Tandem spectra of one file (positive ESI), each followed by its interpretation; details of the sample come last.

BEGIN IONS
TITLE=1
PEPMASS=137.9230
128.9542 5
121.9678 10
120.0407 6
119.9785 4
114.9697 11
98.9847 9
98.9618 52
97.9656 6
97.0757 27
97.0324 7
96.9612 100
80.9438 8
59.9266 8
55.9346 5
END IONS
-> Reads as inorganic or metal-containing ion. Estimated probability 0.65. Elutes at 1.2 min.

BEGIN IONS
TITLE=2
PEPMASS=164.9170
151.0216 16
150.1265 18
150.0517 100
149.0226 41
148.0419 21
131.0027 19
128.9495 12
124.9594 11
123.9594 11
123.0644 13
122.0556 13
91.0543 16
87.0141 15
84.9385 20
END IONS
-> No confident formula. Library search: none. Elutes at 1.3 min.

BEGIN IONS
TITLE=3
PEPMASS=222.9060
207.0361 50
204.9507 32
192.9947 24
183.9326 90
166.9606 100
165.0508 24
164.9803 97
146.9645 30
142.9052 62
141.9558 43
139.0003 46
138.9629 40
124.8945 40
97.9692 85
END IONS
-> Reads as inorganic or metal-containing ion. A better scan would help confirm this. Estimated probability 0.78. Elutes at 1.3 min.

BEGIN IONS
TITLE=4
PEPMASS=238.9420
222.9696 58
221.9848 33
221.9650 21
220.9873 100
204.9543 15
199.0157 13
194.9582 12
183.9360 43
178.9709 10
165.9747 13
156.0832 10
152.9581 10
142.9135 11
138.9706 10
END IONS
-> Reads as inorganic or metal-containing ion. Estimated probability 0.65. Elutes at 1.3 min.

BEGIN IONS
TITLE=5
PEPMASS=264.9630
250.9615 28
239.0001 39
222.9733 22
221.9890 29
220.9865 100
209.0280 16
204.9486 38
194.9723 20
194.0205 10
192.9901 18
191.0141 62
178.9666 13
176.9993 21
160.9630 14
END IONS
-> Reads as inorganic or metal-containing ion. A better scan would help confirm this. Estimated probability 0.78. Elutes at 1.3 min.

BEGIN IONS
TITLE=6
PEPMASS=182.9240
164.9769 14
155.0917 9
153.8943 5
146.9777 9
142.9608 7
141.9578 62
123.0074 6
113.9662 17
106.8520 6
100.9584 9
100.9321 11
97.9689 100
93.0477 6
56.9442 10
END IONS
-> Reads as inorganic or metal-containing ion. Estimated probability 0.80. Elutes at 1.3 min.

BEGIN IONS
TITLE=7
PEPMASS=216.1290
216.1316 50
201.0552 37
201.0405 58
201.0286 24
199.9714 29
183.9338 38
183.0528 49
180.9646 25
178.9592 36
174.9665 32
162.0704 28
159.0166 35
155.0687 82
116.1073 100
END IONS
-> No confident formula. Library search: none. Elutes at 1.4 min.

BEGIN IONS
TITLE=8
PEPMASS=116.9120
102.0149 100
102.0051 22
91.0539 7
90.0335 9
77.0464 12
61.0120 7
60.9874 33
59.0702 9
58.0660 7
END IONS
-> No confident formula. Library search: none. Elutes at 1.7 min.

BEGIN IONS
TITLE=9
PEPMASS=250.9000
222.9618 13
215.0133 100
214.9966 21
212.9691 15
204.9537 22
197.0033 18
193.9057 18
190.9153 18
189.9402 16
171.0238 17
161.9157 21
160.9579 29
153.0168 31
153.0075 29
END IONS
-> No confident formula. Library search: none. Elutes at 1.7 min.

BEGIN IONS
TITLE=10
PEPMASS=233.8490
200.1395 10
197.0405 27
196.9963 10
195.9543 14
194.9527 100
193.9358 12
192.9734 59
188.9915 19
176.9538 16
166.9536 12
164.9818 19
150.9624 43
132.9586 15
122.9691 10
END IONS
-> Best ion formula, uncertain: C4BrCl2NNa+. Some main peaks are unassigned, so the spectrum may be mixed. Elutes at 1.7 min.

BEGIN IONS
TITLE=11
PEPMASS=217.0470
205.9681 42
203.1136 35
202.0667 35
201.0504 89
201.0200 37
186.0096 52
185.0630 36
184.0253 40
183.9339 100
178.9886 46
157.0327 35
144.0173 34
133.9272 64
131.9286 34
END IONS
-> No confident formula. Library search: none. Elutes at 1.8 min.

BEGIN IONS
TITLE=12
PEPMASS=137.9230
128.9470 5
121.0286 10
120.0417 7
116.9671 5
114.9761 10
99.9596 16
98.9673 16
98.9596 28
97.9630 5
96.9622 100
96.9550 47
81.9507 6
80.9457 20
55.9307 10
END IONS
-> Reads as inorganic or metal-containing ion. A better scan would help confirm this. Estimated probability 0.78. Elutes at 1.8 min.

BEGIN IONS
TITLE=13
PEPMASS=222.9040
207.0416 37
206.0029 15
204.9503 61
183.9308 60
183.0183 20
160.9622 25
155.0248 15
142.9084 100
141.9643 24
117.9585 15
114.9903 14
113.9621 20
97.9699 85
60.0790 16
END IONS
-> Reads as inorganic or metal-containing ion. Estimated probability 0.65. Elutes at 1.8 min.

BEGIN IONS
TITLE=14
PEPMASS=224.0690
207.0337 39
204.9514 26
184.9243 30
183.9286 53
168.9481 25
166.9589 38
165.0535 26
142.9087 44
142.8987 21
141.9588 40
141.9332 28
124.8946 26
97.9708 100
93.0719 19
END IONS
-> Reads as inorganic or metal-containing ion. A better scan would help confirm this. Estimated probability 0.73. Elutes at 2.0 min.

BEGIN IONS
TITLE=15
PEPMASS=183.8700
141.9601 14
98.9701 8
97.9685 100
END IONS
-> Reads as inorganic or metal-containing ion. Estimated probability 0.80. Elutes at 2.0 min.

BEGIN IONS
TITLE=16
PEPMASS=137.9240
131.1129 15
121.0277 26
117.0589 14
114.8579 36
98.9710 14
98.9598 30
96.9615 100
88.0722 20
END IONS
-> Reads as inorganic or metal-containing ion. A better scan would help confirm this. Estimated probability 0.70. Elutes at 2.3 min.

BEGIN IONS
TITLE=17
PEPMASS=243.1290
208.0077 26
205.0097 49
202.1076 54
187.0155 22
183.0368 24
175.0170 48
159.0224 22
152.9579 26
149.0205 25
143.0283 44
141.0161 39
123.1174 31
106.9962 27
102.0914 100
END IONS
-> Fragments with one fitting formula: 102.0914 C5H12NO+. No confident formula. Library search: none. Elutes at 2.3 min.

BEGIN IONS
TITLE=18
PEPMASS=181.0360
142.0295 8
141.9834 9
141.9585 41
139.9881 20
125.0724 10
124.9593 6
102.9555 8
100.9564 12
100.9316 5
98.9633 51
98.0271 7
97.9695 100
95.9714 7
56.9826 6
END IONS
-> Reads as inorganic or metal-containing ion. Estimated probability 0.80. Elutes at 2.3 min.

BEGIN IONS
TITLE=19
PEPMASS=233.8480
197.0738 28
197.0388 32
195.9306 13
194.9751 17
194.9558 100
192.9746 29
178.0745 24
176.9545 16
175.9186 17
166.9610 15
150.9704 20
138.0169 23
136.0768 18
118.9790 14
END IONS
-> Best ion formula, uncertain: C4BrCl2NNa+. A better scan would help confirm this. Some main peaks are unassigned, so the spectrum may be mixed. Elutes at 2.3 min.

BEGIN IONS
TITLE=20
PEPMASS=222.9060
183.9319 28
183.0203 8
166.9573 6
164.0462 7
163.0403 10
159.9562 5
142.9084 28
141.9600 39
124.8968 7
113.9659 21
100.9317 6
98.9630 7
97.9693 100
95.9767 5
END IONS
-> Reads as inorganic or metal-containing ion. Estimated probability 0.80. Elutes at 2.3 min.

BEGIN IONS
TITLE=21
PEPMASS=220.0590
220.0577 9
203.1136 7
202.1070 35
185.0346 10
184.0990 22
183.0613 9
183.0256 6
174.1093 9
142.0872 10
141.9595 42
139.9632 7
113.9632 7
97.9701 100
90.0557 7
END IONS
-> Fragments with one fitting formula: 90.0557 C3H8NO2+. No confident formula. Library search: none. Elutes at 2.4 min.

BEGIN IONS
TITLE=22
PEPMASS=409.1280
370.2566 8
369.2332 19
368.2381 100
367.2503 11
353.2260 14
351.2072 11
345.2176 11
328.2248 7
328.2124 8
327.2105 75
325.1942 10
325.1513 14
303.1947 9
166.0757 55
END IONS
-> Best ion formula, uncertain: C19H25N2O4S2+. A better scan would help confirm this. Some main peaks are unassigned, so the spectrum may be mixed. Elutes at 2.4 min.

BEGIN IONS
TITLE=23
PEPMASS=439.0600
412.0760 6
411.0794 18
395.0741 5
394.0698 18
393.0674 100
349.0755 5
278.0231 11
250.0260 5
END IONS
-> Formula candidates: C13H21N4O7P2S+ (61% of fragment height). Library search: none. Elutes at 2.5 min.

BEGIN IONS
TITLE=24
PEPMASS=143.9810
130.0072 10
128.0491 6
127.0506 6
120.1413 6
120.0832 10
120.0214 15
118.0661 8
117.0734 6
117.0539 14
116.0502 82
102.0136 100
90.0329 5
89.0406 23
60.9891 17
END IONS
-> No confident formula. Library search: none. Elutes at 2.5 min.

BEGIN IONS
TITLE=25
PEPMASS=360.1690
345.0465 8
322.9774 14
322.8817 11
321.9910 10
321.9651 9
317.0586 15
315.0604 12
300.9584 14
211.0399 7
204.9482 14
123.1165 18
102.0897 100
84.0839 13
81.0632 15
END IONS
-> Fragments with one fitting formula: 123.1165 C9H15+. No confident formula. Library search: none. Elutes at 2.7 min.

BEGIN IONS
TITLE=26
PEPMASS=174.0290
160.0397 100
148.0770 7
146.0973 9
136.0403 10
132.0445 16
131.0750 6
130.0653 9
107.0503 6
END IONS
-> No confident formula. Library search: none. Elutes at 2.7 min.

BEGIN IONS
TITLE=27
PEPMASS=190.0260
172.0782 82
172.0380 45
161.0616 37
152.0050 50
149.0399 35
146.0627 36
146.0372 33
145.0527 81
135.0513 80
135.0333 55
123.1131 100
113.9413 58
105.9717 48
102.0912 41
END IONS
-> Mass differences fit CO2 to 146.0372. No confident formula. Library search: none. Elutes at 2.8 min.

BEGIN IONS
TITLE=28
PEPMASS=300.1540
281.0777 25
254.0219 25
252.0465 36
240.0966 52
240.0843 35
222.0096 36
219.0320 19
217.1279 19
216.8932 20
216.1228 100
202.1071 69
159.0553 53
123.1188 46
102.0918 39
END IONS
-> Fragments with one fitting formula: 102.0918 C5H12NO+. No confident formula. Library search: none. Elutes at 2.9 min.

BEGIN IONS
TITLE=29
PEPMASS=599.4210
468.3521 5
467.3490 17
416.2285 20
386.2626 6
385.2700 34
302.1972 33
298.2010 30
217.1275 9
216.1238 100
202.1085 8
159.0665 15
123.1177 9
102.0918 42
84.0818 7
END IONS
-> Fragments with one fitting formula: 123.1177 C9H15+, 102.0918 C5H12NO+. No confident formula. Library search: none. Elutes at 3.0 min.

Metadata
Species: Lecanicillium psalliotae
MS platform: Xevo TQ MS
Strain: H35
Medium: brown rice
Dataset: L psaliote H35 pure compared on three substrates
